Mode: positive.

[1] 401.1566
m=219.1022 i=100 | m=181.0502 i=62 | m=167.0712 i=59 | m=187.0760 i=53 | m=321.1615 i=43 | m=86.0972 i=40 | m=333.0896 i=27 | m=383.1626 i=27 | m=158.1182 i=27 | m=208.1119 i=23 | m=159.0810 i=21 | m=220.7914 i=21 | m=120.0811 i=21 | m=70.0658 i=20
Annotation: Small ions: 167.0712 C9H11O3+, 158.1182 C8H16NO2+, 120.0811 C8H10N+, 86.0972 C5H12N+, 70.0658 C4H8N+. Possible markers: 120.0811 (phenylalanine immonium), 86.0972 (leucine or isoleucine immonium), 70.0658 (proline immonium). Elutes at 10.0 min.

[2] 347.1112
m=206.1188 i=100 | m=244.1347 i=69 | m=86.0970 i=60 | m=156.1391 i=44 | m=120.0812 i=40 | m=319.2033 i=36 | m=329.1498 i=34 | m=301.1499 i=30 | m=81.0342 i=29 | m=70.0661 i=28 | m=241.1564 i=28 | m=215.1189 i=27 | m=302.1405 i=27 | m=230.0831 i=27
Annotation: Small ions: 156.1391 C9H18NO+, 120.0812 C8H10N+, 86.0970 C5H12N+, 81.0342 C5H5O+. Possible markers: 120.0812 (phenylalanine immonium), 86.0970 (leucine or isoleucine immonium). Elutes at 10.0 min.

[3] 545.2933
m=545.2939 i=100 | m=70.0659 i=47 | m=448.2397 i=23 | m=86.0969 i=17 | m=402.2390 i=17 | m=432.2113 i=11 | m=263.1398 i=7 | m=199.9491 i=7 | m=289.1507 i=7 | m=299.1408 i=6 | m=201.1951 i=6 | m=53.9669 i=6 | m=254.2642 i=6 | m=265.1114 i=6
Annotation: Small ions: 86.0969 C5H12N+, 70.0659 C4H8N+. Possible markers: 86.0969 (leucine or isoleucine immonium), 70.0659 (proline immonium). Elutes at 10.0 min.

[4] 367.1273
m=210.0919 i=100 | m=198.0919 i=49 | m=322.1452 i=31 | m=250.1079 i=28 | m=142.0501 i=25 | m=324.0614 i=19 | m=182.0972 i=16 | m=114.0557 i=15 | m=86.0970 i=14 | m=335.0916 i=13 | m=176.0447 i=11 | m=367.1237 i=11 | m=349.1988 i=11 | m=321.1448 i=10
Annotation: Small ions: 142.0501 C6H8NO3+, 114.0557 C5H8NO2+, 86.0970 C5H12N+. Elutes at 9.9 min.

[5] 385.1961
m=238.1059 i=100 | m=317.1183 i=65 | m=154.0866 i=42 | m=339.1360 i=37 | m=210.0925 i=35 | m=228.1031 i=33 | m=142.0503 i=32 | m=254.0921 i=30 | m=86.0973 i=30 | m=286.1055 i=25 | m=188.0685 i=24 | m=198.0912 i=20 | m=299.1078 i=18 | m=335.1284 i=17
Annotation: Small ions: 154.0866 C8H12NO2+, 142.0503 C6H8NO3+, 86.0973 C5H12N+. Possible markers: 86.0973 (leucine or isoleucine immonium). Elutes at 10.0 min.

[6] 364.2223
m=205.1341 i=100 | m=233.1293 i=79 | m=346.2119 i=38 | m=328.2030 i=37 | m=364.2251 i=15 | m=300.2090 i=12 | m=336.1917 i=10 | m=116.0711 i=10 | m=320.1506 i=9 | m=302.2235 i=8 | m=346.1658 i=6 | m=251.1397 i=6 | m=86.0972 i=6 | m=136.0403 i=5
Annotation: C19H30N3O4+; most likely C19H29N3O4 as [M+H]+. No structure assigned. Estimated probability 0.84. Elutes at 10.0 min.
Peak formulas, by exact mass: m/z 86.0972 C5H12N+; m/z 116.0711 C5H10NO2+; m/z 136.0403 C7H6NO2+; m/z 205.1341 C12H17N2O+ loss of C7H13NO3; m/z 233.1293 C13H17N2O2+ loss of C6H13NO2; m/z 251.1397 C13H19N2O3+ loss of C6H11NO; m/z 300.2090 C18H26N3O+ loss of CH2O2 + H2O; m/z 302.2235 C18H28N3O+ loss of CH2O3; m/z 328.2030 C19H26N3O2+ loss of 2 H2O; m/z 364.2251 C19H30N3O4+ (precursor)

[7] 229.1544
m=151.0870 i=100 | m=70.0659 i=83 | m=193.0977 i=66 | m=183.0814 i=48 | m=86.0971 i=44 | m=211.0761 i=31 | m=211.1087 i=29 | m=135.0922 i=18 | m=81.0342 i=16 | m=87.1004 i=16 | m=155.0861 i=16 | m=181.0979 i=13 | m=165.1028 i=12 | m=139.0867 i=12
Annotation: Best ion formula, uncertain: C11H21N2O3+. Class: Carboxylic acids and derivatives. Estimated probability 0.57. Elutes at 10.0 min.
Peak formulas, by exact mass: m/z 70.0659 C4H8N+ loss of C7H13NO3; m/z 81.0342 C5H5O+ loss of C6H16N2O2; m/z 86.0971 C5H12N+ loss of C6H9NO3; m/z 135.0922 C8H11N2+ loss of C3H10O3; m/z 139.0867 C7H11N2O+ loss of C4H10O2; m/z 151.0870 C8H11N2O+ loss of C3H10O2; m/z 165.1028 C9H13N2O+ loss of C2H8O2; m/z 181.0979 C9H13N2O2+ loss of C2H8O

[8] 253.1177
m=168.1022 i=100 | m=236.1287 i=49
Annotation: C12H17N2O4+; most likely C12H16N2O4 as [M+H]+. No structure assigned. Estimated probability 0.85. Elutes at 10.0 min.
Peak formulas, by exact mass: m/z 168.1022 C9H14NO2+ loss of C3H3NO2

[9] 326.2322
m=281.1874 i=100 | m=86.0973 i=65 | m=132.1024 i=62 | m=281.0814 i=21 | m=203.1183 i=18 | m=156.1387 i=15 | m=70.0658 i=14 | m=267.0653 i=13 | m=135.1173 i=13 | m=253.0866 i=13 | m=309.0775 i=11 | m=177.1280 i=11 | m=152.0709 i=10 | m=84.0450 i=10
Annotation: C18H32NO4+; most likely C18H31NO4 as [M+H]+. No structure assigned. Class: Carboxylic acids and derivatives. Estimated probability 0.85. Elutes at 10.0 min.
Peak formulas, by exact mass: m/z 70.0658 C4H8N+; m/z 84.0450 C4H6NO+; m/z 86.0973 C5H12N+; m/z 132.1024 C6H14NO2+ loss of C12H18O2; m/z 135.1173 C10H15+ loss of C8H17NO4; m/z 152.0709 C8H10NO2+ loss of C10H22O2; m/z 156.1387 C9H18NO+ loss of C9H14O3; m/z 177.1280 C12H17O+ loss of C6H15NO3

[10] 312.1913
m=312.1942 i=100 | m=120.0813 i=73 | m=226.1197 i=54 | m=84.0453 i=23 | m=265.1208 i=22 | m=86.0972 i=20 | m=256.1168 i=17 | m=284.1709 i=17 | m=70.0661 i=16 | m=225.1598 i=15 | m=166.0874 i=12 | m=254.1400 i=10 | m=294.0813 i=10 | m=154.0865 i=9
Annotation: Best ion formula, uncertain: C15H26N3O4+. Another ion of the same compound would help confirm this. Estimated probability 0.60. Elutes at 10.0 min.
Peak formulas, by exact mass: m/z 70.0661 C4H8N+; m/z 84.0453 C4H6NO+; m/z 86.0972 C5H12N+; m/z 120.0813 C8H10N+ loss of C7H16N2O4; m/z 154.0865 C8H12NO2+ loss of C7H14N2O2; m/z 166.0874 C9H12NO2+ loss of C6H14N2O2; m/z 226.1197 C10H16N3O3+ loss of C5H10O; m/z 254.1400 C13H20NO4+ loss of C2H6N2; m/z 312.1942 C15H26N3O4+ (precursor)

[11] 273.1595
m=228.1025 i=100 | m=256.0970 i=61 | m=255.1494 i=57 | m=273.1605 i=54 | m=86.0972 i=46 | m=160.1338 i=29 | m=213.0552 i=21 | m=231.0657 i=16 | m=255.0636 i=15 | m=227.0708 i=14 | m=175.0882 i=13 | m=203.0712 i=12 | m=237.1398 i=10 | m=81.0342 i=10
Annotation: Best ion formula, uncertain: C16H21N2O2+. Estimated probability 0.81. Elutes at 10.0 min.
Peak formulas, by exact mass: m/z 81.0342 C5H5O+ loss of C11H16N2O; m/z 86.0972 C5H12N+ loss of C11H9NO2; m/z 175.0882 C10H11N2O+ loss of C6H10O; m/z 228.1025 C14H14NO2+ loss of C2H7N; m/z 237.1398 C16H17N2+ loss of 2 H2O; m/z 255.1494 C16H19N2O+ loss of H2O; m/z 273.1605 C16H21N2O2+ (precursor)

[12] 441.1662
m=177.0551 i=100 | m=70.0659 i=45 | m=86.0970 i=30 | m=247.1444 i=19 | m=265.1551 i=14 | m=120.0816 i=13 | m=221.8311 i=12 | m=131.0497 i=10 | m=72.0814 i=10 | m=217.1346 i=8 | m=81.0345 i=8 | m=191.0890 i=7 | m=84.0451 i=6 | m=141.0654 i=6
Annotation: Small ions: 120.0816 C8H10N+, 86.0970 C5H12N+, 84.0451 C4H6NO+, 72.0814 C4H10N+, 70.0659 C4H8N+. Possible markers: 86.0970 (leucine or isoleucine immonium), 70.0659 (proline immonium). Elutes at 10.1 min.

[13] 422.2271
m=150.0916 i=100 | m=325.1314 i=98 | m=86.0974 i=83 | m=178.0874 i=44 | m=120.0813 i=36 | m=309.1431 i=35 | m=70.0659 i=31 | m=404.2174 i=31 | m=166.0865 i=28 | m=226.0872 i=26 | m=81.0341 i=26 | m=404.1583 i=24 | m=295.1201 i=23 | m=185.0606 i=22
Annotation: Small ions: 150.0916 C9H12NO+, 120.0813 C8H10N+, 81.0341 C5H5O+, 70.0659 C4H8N+. Possible markers: 120.0813 (phenylalanine immonium), 70.0659 (proline immonium). Elutes at 10.0 min.

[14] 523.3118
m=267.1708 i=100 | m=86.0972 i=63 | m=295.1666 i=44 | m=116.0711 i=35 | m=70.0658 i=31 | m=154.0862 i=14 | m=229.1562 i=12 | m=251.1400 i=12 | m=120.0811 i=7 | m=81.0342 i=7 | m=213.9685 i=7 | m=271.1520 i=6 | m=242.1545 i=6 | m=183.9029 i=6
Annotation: Small ions: 120.0811 C8H10N+, 116.0711 C5H10NO2+, 86.0972 C5H12N+, 81.0342 C5H5O+, 70.0658 C4H8N+. Possible markers: 86.0972 (leucine or isoleucine immonium), 70.0658 (proline immonium). Candidate ion formulas, none certain: C26H43N4O7+ (score 0.15, explains 77%). Elutes at 10.0 min.

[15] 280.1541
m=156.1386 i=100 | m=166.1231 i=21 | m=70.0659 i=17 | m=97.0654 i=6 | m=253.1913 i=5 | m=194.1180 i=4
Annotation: Best ion formula, uncertain: C15H22NO4+. Estimated probability 0.68. Elutes at 10.0 min.
Peak formulas, by exact mass: m/z 70.0659 C4H8N+; m/z 97.0654 C6H9O+ loss of C9H13NO3; m/z 156.1386 C9H18NO+ loss of C6H4O3; m/z 166.1231 C10H16NO+ loss of C5H6O3; m/z 194.1180 C11H16NO2+ loss of C4H6O2

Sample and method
Source given for the study: cereal vinegar sediment (food)
MS platform: Q Exactive HF-X
Sample metadata: material: cereal vinegar sediment; extract: 80% methanol; method: positive mode, HSS T3, Q Exactive HF-X
Study: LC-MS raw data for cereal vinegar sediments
